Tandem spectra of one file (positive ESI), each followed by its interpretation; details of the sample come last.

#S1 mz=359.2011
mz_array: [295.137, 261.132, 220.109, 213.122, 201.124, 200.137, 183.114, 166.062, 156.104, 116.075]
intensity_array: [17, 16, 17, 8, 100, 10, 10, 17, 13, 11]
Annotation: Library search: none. No formula scored well. By mass alone: 156.104 C8H14NO2+. RT = 2.9 min

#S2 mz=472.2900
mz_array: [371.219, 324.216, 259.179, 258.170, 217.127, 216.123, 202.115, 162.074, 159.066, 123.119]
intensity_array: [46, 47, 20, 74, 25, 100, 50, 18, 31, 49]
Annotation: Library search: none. No formula scored well. RT = 4.3 min

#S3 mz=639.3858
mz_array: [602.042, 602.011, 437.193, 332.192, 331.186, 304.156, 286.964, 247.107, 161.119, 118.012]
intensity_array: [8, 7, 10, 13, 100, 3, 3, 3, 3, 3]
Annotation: Ion formula probably C36H56NaO8+. RT = 5.5 min

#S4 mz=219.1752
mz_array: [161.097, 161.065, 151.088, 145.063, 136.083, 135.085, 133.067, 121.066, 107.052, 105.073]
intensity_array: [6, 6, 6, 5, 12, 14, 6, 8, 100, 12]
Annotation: Ion formula probably C15H23O+. Possibly formed in the source. Some main peaks are unassigned, so the spectrum may be mixed. RT = 6.0 min

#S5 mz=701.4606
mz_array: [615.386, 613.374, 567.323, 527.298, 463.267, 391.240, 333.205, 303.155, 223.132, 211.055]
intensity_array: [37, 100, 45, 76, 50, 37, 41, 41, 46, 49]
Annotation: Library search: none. No formula scored well. RT = 7.8 min

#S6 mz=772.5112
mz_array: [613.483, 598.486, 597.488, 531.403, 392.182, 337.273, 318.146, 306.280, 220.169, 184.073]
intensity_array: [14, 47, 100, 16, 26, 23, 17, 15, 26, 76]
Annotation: Ion formula probably C41H75NO10P+. RT = 7.8 min.
Fragment ions: 184.073 = C5H15NO4P+; 220.169 = C14H22NO+; 306.280 = C20H36NO+; 337.273 = C21H37O3+

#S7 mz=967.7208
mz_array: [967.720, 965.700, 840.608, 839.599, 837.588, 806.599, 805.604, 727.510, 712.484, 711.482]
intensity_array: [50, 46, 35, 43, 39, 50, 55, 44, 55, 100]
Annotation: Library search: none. No formula scored well. RT = 10.9 min

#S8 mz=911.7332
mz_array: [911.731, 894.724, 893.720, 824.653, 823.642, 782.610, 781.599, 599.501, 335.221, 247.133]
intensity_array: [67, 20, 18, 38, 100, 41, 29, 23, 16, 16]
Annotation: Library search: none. No formula scored well. RT = 11.2 min

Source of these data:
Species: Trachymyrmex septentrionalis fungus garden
Instrument: maXis
Material: fungus garden
Treatment: PBS control
Extract: dichloromethane:methanol 2:1
Time: day 4
Title: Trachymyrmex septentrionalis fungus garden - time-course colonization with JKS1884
